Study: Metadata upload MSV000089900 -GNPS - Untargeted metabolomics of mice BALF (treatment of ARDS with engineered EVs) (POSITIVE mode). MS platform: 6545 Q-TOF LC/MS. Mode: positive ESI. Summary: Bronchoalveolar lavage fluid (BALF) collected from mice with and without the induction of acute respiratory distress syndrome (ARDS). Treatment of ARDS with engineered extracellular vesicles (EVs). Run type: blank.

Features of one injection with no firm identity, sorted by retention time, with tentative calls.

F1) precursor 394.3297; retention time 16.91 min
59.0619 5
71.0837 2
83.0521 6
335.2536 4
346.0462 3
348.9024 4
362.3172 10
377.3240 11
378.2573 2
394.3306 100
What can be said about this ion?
Neutral losses: C3H9N to 335.2536. No confident formula. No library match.

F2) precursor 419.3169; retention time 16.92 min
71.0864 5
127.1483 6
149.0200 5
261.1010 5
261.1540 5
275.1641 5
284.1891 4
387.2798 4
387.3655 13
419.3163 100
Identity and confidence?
Tentative composition C26H43O4+.

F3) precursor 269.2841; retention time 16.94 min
55.0537 29 C4H7+
57.0708 89 C4H9+
69.0697 95 C5H9+
71.0849 45 C5H11+
73.0281 32
83.0850 68 C6H11+
97.1012 100 C7H13+
111.1162 15 C8H15+
136.9634 28
169.1596 18 C11H21O+
Identity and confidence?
A weak lead: FOH 18:1, C18H36O, [M+H]+. Estimated probability 0.61.

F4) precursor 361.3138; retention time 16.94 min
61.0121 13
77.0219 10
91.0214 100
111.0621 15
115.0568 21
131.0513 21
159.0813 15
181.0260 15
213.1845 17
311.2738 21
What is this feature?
No confident formula. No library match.

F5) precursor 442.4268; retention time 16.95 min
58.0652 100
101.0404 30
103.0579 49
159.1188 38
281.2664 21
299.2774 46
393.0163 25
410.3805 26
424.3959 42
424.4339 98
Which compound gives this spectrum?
Tentative composition C27H56NO3+. Some main peaks are unassigned, so the spectrum may be mixed.

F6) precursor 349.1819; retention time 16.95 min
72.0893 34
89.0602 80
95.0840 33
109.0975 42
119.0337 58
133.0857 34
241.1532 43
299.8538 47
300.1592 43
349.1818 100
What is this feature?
No confident formula. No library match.

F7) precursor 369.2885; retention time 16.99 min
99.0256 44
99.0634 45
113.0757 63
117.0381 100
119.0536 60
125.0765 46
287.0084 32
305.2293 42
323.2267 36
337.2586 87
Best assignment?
Neutral losses: CH4O to 337.2586. No confident formula. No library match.

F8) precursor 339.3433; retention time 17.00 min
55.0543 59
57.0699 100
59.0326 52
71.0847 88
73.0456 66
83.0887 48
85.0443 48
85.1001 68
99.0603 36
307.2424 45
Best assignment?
No confident formula. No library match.

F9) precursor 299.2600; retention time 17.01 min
57.0681 6 C4H9+
109.1010 7 C8H13+
115.0569 6
125.0919 6
167.1403 8
267.0844 8
267.1730 5
281.2481 100 C18H33O2+ loss of H2O
283.1782 12
299.2607 93 C18H35O3+ precursor
Which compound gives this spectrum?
C18H35O3+; most likely C18H34O3 as [M+H]+. No structure assigned. Estimated probability 0.76.
Possible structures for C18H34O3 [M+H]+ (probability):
10-Oxooctadecanoic acid, CCCCCCCCC(=O)CCCCCCCCC(=O)O (0.19)
12-Oxooctadecanoic acid, CCCCCCC(=O)CCCCCCCCCCC(=O)O (0.07)
4-Oxooctadecanoic acid, CCCCCCCCCCCCCCC(=O)CCC(=O)O (0.06)
8-oxo-octadecanoic acid, CCCCCCCCCCC(=O)CCCCCCC(=O)O (0.03)
9-Oxooctadecanoic acid, CCCCCCCCCC(=O)CCCCCCCC(=O)O (0.03)
none of these (0.62)

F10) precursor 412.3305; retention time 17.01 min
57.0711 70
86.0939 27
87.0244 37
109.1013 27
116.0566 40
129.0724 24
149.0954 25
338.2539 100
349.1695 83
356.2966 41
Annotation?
No confident formula. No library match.

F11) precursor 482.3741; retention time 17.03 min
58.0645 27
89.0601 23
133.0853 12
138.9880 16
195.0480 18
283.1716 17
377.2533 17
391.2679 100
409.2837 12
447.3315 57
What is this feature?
No confident formula. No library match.

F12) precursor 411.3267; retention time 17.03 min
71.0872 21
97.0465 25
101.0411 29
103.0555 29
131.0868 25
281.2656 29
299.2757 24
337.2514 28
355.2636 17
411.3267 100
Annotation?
Tentative composition C28H43O2+.

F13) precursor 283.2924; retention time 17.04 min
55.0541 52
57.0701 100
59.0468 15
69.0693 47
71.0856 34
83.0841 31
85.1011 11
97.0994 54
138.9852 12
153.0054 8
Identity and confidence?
No confident formula. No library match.

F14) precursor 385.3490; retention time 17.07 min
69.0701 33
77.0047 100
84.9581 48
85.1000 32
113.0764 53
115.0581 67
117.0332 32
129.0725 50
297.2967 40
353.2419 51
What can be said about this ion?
No confident formula. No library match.

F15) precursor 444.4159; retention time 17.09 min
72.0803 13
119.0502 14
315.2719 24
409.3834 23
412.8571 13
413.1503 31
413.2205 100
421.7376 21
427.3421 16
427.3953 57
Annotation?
No confident formula. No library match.
